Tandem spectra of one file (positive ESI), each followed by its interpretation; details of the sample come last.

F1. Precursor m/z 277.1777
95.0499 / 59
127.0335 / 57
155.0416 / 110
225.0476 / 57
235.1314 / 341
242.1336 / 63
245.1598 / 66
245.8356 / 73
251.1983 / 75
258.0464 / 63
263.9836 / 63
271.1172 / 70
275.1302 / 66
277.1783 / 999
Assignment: Ion formula probably C15H26NaO3+. Retention 6.9 min.

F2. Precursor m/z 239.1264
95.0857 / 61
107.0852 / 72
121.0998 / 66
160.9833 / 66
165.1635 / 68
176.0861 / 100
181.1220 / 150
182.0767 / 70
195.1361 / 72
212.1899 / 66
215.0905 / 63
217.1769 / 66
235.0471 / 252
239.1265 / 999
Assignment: Ion formula probably C11H20NaO4+. Another ion of the same compound would help confirm this. Retention 6.4 min.

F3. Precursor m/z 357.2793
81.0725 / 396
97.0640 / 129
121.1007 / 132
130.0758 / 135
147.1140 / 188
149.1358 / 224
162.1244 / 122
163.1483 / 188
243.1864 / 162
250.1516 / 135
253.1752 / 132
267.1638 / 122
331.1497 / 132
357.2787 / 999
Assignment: The ion is C24H37O2+. This scan alone may not settle the call. Much of the strong signal is not assigned to this ion. Retention 6.9 min.

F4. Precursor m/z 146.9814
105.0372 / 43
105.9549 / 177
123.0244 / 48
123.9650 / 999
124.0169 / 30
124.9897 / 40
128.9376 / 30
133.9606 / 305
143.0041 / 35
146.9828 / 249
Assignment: Reads as inorganic or metal-containing ion. (p = 0.80). Retention 6.3 min.

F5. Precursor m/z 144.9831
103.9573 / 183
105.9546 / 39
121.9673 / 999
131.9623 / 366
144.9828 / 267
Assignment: Probably not a sample metabolite as such: chromium adduct ion, CrC2H7NO3+. This scan alone may not settle the call. (p = 0.84). Retention 6.7 min.

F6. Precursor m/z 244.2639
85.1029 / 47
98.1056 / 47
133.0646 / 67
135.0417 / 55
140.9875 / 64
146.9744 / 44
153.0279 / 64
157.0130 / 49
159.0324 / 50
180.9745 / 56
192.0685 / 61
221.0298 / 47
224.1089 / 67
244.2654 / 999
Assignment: Ion formula probably C15H34NO+. Retention 6.9 min.

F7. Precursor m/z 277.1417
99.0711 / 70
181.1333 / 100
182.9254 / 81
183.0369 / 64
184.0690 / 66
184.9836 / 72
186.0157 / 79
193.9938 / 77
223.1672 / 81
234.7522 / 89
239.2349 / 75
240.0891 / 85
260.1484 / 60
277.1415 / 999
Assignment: Ion formula probably C14H22NaO4+. Another ion of the same compound would help confirm this. Retention 6.4 min.

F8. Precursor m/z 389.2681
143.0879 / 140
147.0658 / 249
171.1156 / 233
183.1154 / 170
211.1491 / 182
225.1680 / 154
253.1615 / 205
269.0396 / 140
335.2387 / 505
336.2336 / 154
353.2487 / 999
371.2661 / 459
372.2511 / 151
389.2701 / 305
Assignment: The ion is C24H37O4+. Retention 6.3 min.

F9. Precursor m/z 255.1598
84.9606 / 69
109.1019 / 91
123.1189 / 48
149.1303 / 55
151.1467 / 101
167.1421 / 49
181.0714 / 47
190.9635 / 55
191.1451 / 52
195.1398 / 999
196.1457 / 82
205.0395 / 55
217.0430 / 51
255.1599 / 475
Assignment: Ion formula probably C14H23O4+. (p = 0.58). Retention 6.4 min.
Assigned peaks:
- m/z 109.1019 C8H13+ loss of C6H10O4
- m/z 191.1451 C13H19O+ loss of CH2O2 + H2O
- m/z 195.1398 C12H19O2+ loss of C2H4O2

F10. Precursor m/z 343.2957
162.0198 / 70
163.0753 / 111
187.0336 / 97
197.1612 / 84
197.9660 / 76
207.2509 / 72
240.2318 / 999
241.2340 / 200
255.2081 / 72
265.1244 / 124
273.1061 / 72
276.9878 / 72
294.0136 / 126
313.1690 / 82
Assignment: Ion formula probably C19H39N2O3+. Retention 6.7 min.

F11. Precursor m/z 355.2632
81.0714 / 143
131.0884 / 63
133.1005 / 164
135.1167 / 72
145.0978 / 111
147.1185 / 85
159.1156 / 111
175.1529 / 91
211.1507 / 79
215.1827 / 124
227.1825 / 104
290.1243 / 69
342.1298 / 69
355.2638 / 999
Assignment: Ion formula probably C24H35O2+. This scan alone may not settle the call. Retention 6.7 min.

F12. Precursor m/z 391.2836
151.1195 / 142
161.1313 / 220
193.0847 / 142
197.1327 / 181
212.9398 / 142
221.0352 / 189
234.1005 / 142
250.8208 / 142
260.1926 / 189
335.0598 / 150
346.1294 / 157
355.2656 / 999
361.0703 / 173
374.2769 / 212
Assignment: The ion is C24H39O4+. Much of the strong signal is not assigned to this ion. Retention 6.2 min.

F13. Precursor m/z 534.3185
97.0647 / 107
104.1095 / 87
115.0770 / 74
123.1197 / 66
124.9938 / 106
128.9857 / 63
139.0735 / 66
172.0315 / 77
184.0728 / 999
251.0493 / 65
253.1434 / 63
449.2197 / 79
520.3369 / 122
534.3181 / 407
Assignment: The ion is C26H49NO8P+. Retention 6.9 min.

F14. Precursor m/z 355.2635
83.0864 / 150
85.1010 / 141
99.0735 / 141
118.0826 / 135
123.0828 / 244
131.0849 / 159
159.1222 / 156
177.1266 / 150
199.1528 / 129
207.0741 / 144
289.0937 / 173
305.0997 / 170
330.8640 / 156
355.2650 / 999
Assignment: Ion formula probably C24H35O2+. This scan alone may not settle the call. Much of the strong signal is not assigned to this ion. Retention 6.2 min.

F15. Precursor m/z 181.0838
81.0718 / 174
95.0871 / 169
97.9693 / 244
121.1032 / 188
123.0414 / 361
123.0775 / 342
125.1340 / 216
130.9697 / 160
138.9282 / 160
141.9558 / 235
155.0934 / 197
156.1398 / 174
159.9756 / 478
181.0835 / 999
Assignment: Ion formula probably C8H14NaO3+. This spectrum alone may not be enough to confirm it. Much of the strong signal is not assigned to this ion. Retention 6.2 min.

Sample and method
Species: Mus musculus
Instrument: maXis 4G
Preparation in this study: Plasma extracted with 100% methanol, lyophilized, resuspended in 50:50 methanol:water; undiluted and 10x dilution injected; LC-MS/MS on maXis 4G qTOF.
Dose: undiluted
Setting: specific-pathogen-free
Extract: methanol
Material: portal vein blood plasma
Title: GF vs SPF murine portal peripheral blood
